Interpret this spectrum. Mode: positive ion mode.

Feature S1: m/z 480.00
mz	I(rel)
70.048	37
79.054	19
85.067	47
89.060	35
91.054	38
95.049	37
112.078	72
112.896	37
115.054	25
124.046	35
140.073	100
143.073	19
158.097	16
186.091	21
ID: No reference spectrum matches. No confident formula. Low-mass fragments fit 158.097 C11H12N+, 115.054 C9H7+, 95.049 C6H7O+, 91.054 C7H7+, 89.060 C4H9O2+, 79.054 C6H7+. Often a marker: 91.054 (benzyl or tropylium), 89.060 (polyethylene glycol unit); isomers are possible. RT 2.9 min.

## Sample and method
Species named by the depositors: Water
Material: river water passive sampler extract
Method: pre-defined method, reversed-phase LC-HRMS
Tags: Network
Accession: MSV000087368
